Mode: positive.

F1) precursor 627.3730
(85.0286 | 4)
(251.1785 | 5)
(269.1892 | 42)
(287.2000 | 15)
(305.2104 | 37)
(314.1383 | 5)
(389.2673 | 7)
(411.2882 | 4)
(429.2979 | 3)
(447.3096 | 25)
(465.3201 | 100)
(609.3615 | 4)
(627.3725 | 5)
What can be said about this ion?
Likely formula C33H54O11 ([M+H]+, ion C33H55O11+). (p = 0.78). Observed at 8.5 min.
Fragment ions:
251.1785 C19H23+
269.1892 C19H25O+
287.2000 C19H27O2+
305.2104 C19H29O3+
389.2673 C24H37O4+
447.3096 C27H43O5+ (C6H12O6 lost)
465.3201 C27H45O6+ (C6H10O5 lost)
609.3615 C33H53O10+ (H2O lost)
627.3725 precursor

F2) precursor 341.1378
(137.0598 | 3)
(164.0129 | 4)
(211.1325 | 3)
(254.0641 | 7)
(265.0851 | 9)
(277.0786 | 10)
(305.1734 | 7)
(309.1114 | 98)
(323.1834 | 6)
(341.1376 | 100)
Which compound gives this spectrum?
Likely formula C20H20O5 ([M+H]+, ion C20H21O5+). (p = 0.70). Observed at 8.6 min.
Fragment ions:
265.0851 C17H13O3+ (C3H8O2 lost)
309.1114 C19H17O4+ (CH4O lost)
341.1376 precursor

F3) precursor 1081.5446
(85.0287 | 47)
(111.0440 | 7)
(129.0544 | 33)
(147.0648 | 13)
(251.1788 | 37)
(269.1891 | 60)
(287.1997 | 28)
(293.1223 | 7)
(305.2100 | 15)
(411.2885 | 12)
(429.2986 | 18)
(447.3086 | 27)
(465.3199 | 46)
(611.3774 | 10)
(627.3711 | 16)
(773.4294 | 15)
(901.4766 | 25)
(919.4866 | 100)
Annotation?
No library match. Formula: undetermined. Fragments with one fitting formula: 147.0648 C6H11O4+, 129.0544 C6H9O3+, 111.0440 C6H7O2+, 85.0287 C4H5O2+. Observed at 8.6 min.

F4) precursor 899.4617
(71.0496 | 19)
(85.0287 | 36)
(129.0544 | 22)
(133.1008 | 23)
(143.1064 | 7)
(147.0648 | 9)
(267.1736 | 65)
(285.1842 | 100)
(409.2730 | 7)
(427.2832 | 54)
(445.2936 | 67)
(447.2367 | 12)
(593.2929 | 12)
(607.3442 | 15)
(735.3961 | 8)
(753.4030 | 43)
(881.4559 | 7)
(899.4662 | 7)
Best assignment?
Likely formula C45H70O18 ([M+H]+, ion C45H71O18+). Likely class: Steroids and steroid derivatives. (p = 0.83). Observed at 8.8 min.
Fragment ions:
71.0496 C4H7O+
85.0287 C4H5O2+
129.0544 C6H9O3+
133.1008 C10H13+
143.1064 C8H15O2+
147.0648 C6H11O4+
267.1736 C19H23O+
285.1842 C19H25O2+
409.2730 C27H37O3+
427.2832 C27H39O4+
445.2936 C27H41O5+
447.2367 C25H35O7+
735.3961 C39H59O13+ (C6H12O5 lost)
753.4030 C39H61O14+ (C6H10O4 lost)
899.4662 precursor

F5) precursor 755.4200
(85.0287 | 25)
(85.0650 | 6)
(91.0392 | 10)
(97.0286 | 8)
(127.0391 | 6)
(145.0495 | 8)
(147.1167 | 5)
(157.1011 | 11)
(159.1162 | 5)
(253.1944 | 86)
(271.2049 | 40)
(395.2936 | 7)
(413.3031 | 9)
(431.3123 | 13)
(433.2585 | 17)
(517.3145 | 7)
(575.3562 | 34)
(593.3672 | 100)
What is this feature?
Tentatively CC1C2C(CC3C4CC=C5CC(OC6OC(CO)C(O)C(O)C6O)CCC5(C)C4CCC32C)OC12CCC(C)(COC1OC(CO)C(O)C(O)C1O)O2 or a related isomer (C39H62O14, [M+H]+). (p = 0.52). Observed at 8.9 min.
Fragment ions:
85.0287 C4H5O2+
85.0650 C5H9O+
91.0392 C3H7O3+
97.0286 C5H5O2+
127.0391 C6H7O3+
145.0495 C6H9O4+
147.1167 C11H15+
157.1011 C12H13+
159.1162 C12H15+
253.1944 C19H25+
271.2049 C19H27O+
395.2936 C27H39O2+
433.2585 C25H37O6+
517.3145 C30H45O7+
575.3562 C33H51O8+ (C6H12O6 lost)
593.3672 C33H53O9+ (C6H10O5 lost)
Candidates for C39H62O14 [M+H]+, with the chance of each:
0.13 CC1C2C(CC3C4CC=C5CC(OC6OC(CO)C(O)C(O)C6O)CCC5(C)C4CCC32C)OC12CCC(C)(COC1OC(CO)C(O)C(O)C1O)O2
0.87 other

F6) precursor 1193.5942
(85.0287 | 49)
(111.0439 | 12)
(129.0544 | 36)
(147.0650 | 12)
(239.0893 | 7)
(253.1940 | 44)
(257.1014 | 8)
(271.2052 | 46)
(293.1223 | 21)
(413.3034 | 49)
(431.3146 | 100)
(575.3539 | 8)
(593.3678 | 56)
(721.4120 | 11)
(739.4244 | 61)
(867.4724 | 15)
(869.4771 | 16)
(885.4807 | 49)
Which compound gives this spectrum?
Tentatively CC1OC(OC2C(C)OC(OC3C(CO)OC(OC4CCC5(C)C(=CCC6C5CCC5(C)C6CC6OC7(CCC(C)(COC8OC(CO)C(O)C(O)C8O)O7)C(C)C65)C4)C(OC4OC(C)C(O)C(O)C4O)C3O)C(O)C2O)C(O)C(O)C1O or a related isomer (C57H92O26, [M+H]+). (p = 0.52). Observed at 9.0 min.
Fragment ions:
85.0287 C4H5O2+
111.0439 C6H7O2+
129.0544 C6H9O3+
147.0650 C6H11O4+
253.1940 C19H25+
257.1014 C12H17O6+
271.2052 C19H27O+
293.1223 C12H21O8+
413.3034 C27H41O3+
431.3146 C27H43O4+
739.4244 C39H63O13+
867.4724 C45H71O16+
885.4807 C45H73O17+
Candidates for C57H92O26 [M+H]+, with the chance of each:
0.28 CC1OC(OC2C(C)OC(OC3C(CO)OC(OC4CCC5(C)C(=CCC6C5CCC5(C)C6CC6OC7(CCC(C)(COC8OC(CO)C(O)C(O)C8O)O7)C(C)C65)C4)C(OC4OC(C)C(O)C(O)C4O)C3O)C(O)C2O)C(O)C(O)C1O
0.03 C=C(CCC1OC2CC3C4CC=C5CC(OC6OC(CO)C(OC7OC(C)C(OC8OC(C)C(O)C(O)C8O)C(O)C7O)C(O)C6OC6OC(C)C(O)C(O)C6O)CCC5(C)C4CCC3(C)C2(O)C1C)COC1OC(CO)C(O)C(O)C1O
0.69 other

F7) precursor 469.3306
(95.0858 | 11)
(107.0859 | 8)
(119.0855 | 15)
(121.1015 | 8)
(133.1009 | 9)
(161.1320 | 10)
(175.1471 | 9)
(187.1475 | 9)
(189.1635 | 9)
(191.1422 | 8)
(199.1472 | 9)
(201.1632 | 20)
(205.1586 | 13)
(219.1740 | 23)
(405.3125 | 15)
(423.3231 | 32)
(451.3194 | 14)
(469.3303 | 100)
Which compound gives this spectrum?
Ion formula C30H45O4+; adduct and structure open. (p = 1.00). Observed at 9.1 min.
Fragment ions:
95.0858 C7H11+
107.0859 C8H11+
119.0855 C9H11+
121.1015 C9H13+
133.1009 C10H13+
161.1320 C12H17+
175.1471 C13H19+
187.1475 C14H19+
189.1635 C14H21+
191.1422 C13H19O+
199.1472 C15H19+
201.1632 C15H21+
205.1586 C14H21O+
219.1740 C15H23O+
451.3194 C30H43O3+ (H2O lost)
469.3303 precursor

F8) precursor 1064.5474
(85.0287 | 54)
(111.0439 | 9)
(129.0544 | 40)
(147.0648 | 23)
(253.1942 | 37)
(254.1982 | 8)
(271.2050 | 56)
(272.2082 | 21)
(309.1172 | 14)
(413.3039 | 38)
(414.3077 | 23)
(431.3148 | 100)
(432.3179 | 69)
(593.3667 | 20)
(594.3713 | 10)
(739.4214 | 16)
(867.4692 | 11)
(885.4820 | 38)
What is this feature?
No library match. Formula: undetermined. Fragments with one fitting formula: 147.0648 C6H11O4+, 129.0544 C6H9O3+, 111.0439 C6H7O2+, 85.0287 C4H5O2+. Observed at 9.1 min.

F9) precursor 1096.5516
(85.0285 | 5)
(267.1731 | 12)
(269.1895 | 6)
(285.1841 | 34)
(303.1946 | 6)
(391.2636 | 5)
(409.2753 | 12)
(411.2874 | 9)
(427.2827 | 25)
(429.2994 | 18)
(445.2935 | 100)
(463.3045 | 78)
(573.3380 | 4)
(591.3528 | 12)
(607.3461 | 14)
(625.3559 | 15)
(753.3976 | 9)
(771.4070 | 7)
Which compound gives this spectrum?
Likely formula C51H82O24 ([M+NH4]+, ion C51H86NO24+). (p = 0.79). Observed at 9.2 min.
Fragment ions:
85.0285 C4H5O2+
267.1731 C19H23O+
269.1895 C19H25O+
285.1841 C19H25O2+
303.1946 C19H27O3+
391.2636 C27H35O2+
409.2753 C30H35N+•
427.2827 C27H39O4+
429.2994 C27H41O4+
445.2935 C27H41O5+
463.3045 C27H43O6+
607.3461 C33H51O10+
625.3559 C33H53O11+

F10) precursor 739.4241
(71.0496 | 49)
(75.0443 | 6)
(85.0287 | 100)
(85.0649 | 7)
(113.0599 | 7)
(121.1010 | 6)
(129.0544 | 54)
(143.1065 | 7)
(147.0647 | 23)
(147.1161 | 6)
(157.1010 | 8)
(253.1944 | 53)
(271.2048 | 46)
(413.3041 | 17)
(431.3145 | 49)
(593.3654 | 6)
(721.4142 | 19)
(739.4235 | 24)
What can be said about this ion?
Tentatively CC1OC(OC2C(OC3CCC4(C)C(=CCC5C4CCC4(C)C5CC5OC6(CCC(CO)CO6)C(C)C54)C3)OC(CO)C(O)C2O)C(O)C(O)C1O or a related isomer (C39H62O13, [M+H]+). (p = 0.52). Observed at 9.3 min.
Fragment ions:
71.0496 C4H7O+
75.0443 C3H7O2+
85.0287 C4H5O2+
85.0649 C5H9O+
113.0599 C6H9O2+
121.1010 C9H13+
129.0544 C6H9O3+
143.1065 C8H15O2+
147.0647 C6H11O4+
147.1161 C11H15+
157.1010 C12H13+
253.1944 C19H25+
271.2048 C19H27O+
413.3041 C27H41O3+
431.3145 C27H43O4+
721.4142 C39H61O12+ (H2O lost)
739.4235 precursor

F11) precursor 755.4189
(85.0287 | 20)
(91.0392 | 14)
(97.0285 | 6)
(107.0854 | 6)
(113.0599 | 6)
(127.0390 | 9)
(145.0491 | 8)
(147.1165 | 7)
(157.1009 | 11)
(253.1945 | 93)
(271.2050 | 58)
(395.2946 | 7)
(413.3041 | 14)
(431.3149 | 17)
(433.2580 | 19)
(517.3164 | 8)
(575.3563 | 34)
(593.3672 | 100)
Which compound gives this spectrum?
Tentatively CC1C2C(CC3C4CC=C5CC(OC6OC(CO)C(O)C(O)C6O)CCC5(C)C4CCC32C)OC12CCC(C)(COC1OC(CO)C(O)C(O)C1O)O2 or a related isomer (C39H62O14, [M+H]+). (p = 0.52). Observed at 9.3 min.
Fragment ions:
85.0287 C4H5O2+
91.0392 C3H7O3+
97.0285 C5H5O2+
107.0854 C8H11+
113.0599 C6H9O2+
127.0390 C6H7O3+
145.0491 C6H9O4+
147.1165 C11H15+
157.1009 C12H13+
253.1945 C19H25+
271.2050 C19H27O+
395.2946 C27H39O2+
413.3041 C27H41O3+
431.3149 C27H43O4+
433.2580 C25H37O6+
517.3164 C30H45O7+
575.3563 C33H51O8+ (C6H12O6 lost)
593.3672 C33H53O9+ (C6H10O5 lost)
Candidates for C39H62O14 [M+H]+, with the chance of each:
0.13 CC1C2C(CC3C4CC=C5CC(OC6OC(CO)C(O)C(O)C6O)CCC5(C)C4CCC32C)OC12CCC(C)(COC1OC(CO)C(O)C(O)C1O)O2
0.87 other

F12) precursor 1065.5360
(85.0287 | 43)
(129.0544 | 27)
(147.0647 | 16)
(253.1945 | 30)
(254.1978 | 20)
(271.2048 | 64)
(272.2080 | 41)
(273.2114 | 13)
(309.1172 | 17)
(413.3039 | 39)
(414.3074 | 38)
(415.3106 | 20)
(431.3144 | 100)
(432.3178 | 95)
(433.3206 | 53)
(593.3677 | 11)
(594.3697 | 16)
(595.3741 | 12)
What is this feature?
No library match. Formula: undetermined. Fragments with one fitting formula: 147.0647 C6H11O4+, 129.0544 C6H9O3+, 85.0287 C4H5O2+. Observed at 9.3 min.

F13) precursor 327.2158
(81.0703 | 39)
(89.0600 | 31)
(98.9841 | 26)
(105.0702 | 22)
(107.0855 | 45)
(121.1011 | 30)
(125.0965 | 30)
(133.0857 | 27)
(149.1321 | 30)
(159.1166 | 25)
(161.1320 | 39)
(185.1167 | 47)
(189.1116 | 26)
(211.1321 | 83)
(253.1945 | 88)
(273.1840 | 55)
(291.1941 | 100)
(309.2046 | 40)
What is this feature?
Ion formula probably C18H31O5+. (p = 0.70). Observed at 9.5 min.
Fragment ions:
81.0703 C6H9+
105.0702 C8H9+
107.0855 C8H11+
121.1011 C9H13+
125.0965 C8H13O+
149.1321 C11H17+ (C7H14O5 lost)
159.1166 C12H15+ (C6H16O5 lost)
161.1320 C12H17+ (C6H14O5 lost)
185.1167 C10H17O3+ (C8H14O2 lost)
189.1116 C9H17O4+ (C9H14O lost)
211.1321 C12H19O3+ (C6H12O2 lost)
273.1840 C18H25O2+ (3 H2O lost)

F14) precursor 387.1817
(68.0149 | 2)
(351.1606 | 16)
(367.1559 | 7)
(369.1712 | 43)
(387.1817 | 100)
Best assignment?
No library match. Tentative formulas, best first: C20H24FN4O3+ (80% of fragment height). The first would be C20H23FN4O3 as [M+H]+. If C20H24FN4O3+: fragments: 369.1712 C20H22FN4O2+, 351.1606 C20H20FN4O+. Neutral losses: H2O to 369.1712, 2 H2O to 351.1606. Observed at 10.2 min.

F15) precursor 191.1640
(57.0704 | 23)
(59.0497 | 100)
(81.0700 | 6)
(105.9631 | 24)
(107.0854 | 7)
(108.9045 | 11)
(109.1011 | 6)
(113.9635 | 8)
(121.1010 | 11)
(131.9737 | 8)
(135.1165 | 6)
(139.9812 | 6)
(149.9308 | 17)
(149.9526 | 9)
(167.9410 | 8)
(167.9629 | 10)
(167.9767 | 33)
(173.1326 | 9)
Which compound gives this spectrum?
Likely formula C10H22O3 ([M+H]+, ion C10H23O3+). (p = 0.80). Observed at 10.4 min.
Fragment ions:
57.0704 C4H9+ (C6H14O3 lost)
59.0497 C3H7O+ (C7H16O2 lost)
81.0700 C6H9+ (C4H14O3 lost)
107.0854 C8H11+ (C2H12O3 lost)
109.1011 C8H13+ (C2H10O3 lost)
121.1010 C9H13+ (CH10O3 lost)

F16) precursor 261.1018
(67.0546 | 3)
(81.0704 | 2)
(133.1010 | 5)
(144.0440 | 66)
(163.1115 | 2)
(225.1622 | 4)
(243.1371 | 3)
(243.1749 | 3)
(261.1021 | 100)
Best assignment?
Likely formula C17H12N2O ([M+H]+, ion C17H13N2O+). (p = 0.75). Observed at 10.6 min.
Fragment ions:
144.0440 C9H6NO+ (C8H7N lost)
261.1021 precursor
Candidates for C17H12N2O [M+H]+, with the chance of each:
0.10 1H-indol-2-yl(1H-indol-3-yl)methanone, O=C(c1cc2ccccc2[nH]1)c1c[nH]c2ccccc12
0.07 bis(1H-indol-2-yl)methanone, O=C(c1cc2ccccc2[nH]1)c1cc2ccccc2[nH]1
0.04 bis(1H-indol-3-yl)methanone, O=C(c1c[nH]c2ccccc12)c1c[nH]c2ccccc12
0.79 other

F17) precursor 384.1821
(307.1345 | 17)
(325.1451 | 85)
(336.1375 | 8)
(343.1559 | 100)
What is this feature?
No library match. Formula: undetermined. Observed at 10.7 min.

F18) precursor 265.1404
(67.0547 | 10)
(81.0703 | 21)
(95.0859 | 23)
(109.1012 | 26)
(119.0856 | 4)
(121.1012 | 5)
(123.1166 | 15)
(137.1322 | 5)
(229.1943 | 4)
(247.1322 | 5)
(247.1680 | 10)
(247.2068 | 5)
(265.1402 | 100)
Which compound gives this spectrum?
Likely formula C13H22O4 ([M+Na]+, ion C13H22NaO4+). Another ion of the same compound would help confirm this. (p = 0.84). Observed at 10.8 min.
Fragment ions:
67.0547 C5H7+ (C8H15NaO4 lost)
81.0703 C6H9+ (C7H13NaO4 lost)
95.0859 C7H11+ (C6H11NaO4 lost)
109.1012 C8H13+ (C5H9NaO4 lost)
119.0856 C9H11+ (C4H11NaO4 lost)
121.1012 C9H13+ (C4H9NaO4 lost)
123.1166 C9H15+ (C4H7NaO4 lost)
137.1322 C10H17+ (C3H5NaO4 lost)
265.1402 precursor

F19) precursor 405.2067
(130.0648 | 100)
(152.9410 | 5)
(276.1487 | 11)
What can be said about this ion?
Likely formula C27H24N4 ([M+H]+, ion C27H25N4+). (p = 0.81). Observed at 10.9 min.
Fragment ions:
130.0648 C9H8N+
276.1487 C18H18N3+ (C9H7N lost)
Candidates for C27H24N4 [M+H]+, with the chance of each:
0.12 c1cc(Nc2ccc3c(NCc4cccc5[nH]ccc45)cccc3n2)cc(C2CC2)c1
0.06 c1ccc2c(c1)CC(Nc1ccc3c(NCc4cccc5[nH]ccc45)cccc3n1)C2
0.82 other

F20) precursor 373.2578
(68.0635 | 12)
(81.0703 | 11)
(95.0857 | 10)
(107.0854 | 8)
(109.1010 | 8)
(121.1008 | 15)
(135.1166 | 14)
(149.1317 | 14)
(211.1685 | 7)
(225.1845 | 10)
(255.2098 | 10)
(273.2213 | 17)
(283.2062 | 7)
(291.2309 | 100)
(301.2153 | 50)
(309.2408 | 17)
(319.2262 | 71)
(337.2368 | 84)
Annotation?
Tentatively the lipid FA 20:2;O4 (C20H36O6, [M+H]+). (p = 0.56). Observed at 11.0 min.
Fragment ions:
81.0703 C6H9+
95.0857 C7H11+
107.0854 C8H11+
109.1010 C8H13+
121.1008 C9H13+
135.1166 C10H15+
149.1317 C11H17+
211.1685 C13H23O2+ (C7H14O4 lost)
225.1845 C14H25O2+ (C6H12O4 lost)
255.2098 C19H27+ (CH10O6 lost)
273.2213 C19H29O+ (CH8O5 lost)
283.2062 C20H27O+ (H10O5 lost)
291.2309 C19H31O2+ (CH6O4 lost)
301.2153 C20H29O2+ (H8O4 lost)
319.2262 C20H31O3+ (3 H2O lost)
337.2368 C20H33O4+ (2 H2O lost)

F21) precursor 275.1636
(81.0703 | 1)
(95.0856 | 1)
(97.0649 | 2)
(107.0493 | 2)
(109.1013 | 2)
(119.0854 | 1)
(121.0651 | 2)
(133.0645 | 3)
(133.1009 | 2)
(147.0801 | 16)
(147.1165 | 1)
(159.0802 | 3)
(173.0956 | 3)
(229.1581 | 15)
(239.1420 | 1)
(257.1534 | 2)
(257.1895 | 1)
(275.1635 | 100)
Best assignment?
Tentatively Podocarpic acid, CC1(C(=O)O)CCCC2(C)c3cc(O)ccc3CCC12 (C17H22O3, [M+H]+). (p = 0.63). Observed at 11.0 min.
Fragment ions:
81.0703 C6H9+ (C11H14O3 lost)
95.0856 C7H11+ (C10H12O3 lost)
97.0649 C6H9O+ (C11H14O2 lost)
107.0493 C7H7O+ (C10H16O2 lost)
109.1013 C8H13+ (C9H10O3 lost)
119.0854 C9H11+ (C8H12O3 lost)
121.0651 C8H9O+ (C9H14O2 lost)
133.0645 C9H9O+ (C8H14O2 lost)
133.1009 C10H13+ (C7H10O3 lost)
147.0801 C10H11O+ (C7H12O2 lost)
147.1165 C11H15+ (C6H8O3 lost)
159.0802 C11H11O+ (C6H12O2 lost)
173.0956 C12H13O+ (C5H10O2 lost)
229.1581 C16H21O+ (CH2O2 lost)
239.1420 C17H19O+ (2 H2O lost)
257.1534 C17H21O2+ (H2O lost)
275.1635 precursor
Candidates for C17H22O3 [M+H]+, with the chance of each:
0.63 Podocarpic acid, CC1(C(=O)O)CCCC2(C)c3cc(O)ccc3CCC12
0.09 13-Hydroxy-8,11,13-podocarpatrien-18-oic acid, CC1(C(=O)O)CCCC2(C)c3ccc(O)cc3CCC12
0.07 CC12CCC(=O)C=C1CCC1C2=CCCC1(C)C(=O)O
0.21 other

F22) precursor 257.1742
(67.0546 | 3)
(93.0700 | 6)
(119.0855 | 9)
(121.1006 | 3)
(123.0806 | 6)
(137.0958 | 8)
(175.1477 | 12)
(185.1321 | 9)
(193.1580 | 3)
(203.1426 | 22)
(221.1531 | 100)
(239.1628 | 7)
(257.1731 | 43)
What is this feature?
Ion formula C14H25O4+; adduct and structure open. (p = 1.00). Observed at 11.1 min.
Fragment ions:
93.0700 C7H9+ (C7H16O4 lost)
119.0855 C9H11+ (C5H14O4 lost)
123.0806 C8H11O+ (C6H14O3 lost)
137.0958 C9H13O+ (C5H12O3 lost)
175.1477 C13H19+ (CH6O4 lost)
185.1321 C14H17+ (H8O4 lost)
203.1426 C14H19O+ (3 H2O lost)
221.1531 C14H21O2+ (2 H2O lost)
257.1731 precursor

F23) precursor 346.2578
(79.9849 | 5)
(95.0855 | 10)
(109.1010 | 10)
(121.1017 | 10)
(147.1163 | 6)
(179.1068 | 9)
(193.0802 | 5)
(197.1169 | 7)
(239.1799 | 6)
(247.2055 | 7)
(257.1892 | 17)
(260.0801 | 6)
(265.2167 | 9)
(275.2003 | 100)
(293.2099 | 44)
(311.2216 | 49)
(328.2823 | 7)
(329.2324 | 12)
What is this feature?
Ion formula probably C18H36NO5+. (p = 0.84). Observed at 11.6 min.
Fragment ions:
95.0855 C7H11+
109.1010 C8H13+
121.1017 C9H13+
147.1163 C11H15+ (C7H21NO5 lost)
179.1068 C11H15O2+ (C7H21NO3 lost)
247.2055 C17H27O+ (CH9NO4 lost)
257.1892 C18H25O+ (H11NO4 lost)
265.2167 C17H29O2+ (CH7NO3 lost)
275.2003 C18H27O2+ (H9NO3 lost)
293.2099 C18H29O3+ (2 H2O + NH3 lost)
311.2216 C18H31O4+ (H2O + NH3 lost)
329.2324 C18H33O5+ (NH3 lost)

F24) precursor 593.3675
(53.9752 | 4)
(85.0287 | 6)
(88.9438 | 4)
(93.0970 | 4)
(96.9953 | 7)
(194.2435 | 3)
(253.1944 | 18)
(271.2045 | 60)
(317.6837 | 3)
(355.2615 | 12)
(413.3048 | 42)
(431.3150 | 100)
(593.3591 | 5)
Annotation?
Likely formula C33H52O9 ([M+H]+, ion C33H53O9+). (p = 0.93). Observed at 11.7 min.
Fragment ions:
85.0287 C4H5O2+
253.1944 C19H25+
271.2045 C19H27O+
413.3048 C27H41O3+ (C6H12O6 lost)
431.3150 C27H43O4+ (C6H10O5 lost)
Candidates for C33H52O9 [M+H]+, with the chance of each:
0.07 nuatigenin 3-glucopyranoside, CC1C2C(CC3C4CC=C5CC(OC6OC(CO)C(O)C(O)C6O)CCC5(C)C4CCC32C)OC12CCC(C)(CO)O2
0.03 CC1C2C(CC3C4CC=C5CC(O)CCC5(C)C4CCC32C)OC12CCC(C)(COC1OC(CO)C(O)C(O)C1O)O2
0.90 other

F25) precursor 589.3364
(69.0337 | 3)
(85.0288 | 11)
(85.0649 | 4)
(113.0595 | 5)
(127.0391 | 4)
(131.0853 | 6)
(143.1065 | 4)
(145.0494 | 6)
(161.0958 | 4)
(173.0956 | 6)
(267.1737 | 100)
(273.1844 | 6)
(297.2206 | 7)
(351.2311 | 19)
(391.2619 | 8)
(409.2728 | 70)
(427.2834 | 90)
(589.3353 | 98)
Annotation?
Likely formula C33H48O9 ([M+H]+, ion C33H49O9+). (p = 0.88). Observed at 11.8 min.
Fragment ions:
85.0288 C4H5O2+
85.0649 C5H9O+
113.0595 C6H9O2+
131.0853 C10H11+
143.1065 C8H15O2+
145.0494 C6H9O4+
173.0956 C12H13O+
267.1737 C19H23O+
273.1844 C18H25O2+
297.2206 C21H29O+
351.2311 C24H31O2+
391.2619 C27H35O2+ (C6H14O7 lost)
409.2728 C27H37O3+ (C6H12O6 lost)
427.2834 C27H39O4+ (C6H10O5 lost)
589.3353 precursor

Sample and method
Sample origin: Solanum argenteum
MS platform: Q Exactive Plus
Preparation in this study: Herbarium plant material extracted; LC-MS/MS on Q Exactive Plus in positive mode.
Method: positive mode, Q Exactive Plus
Material: herbarium plant specimen
Dataset: RFA Herbarium Solanum samples 2018
Accession: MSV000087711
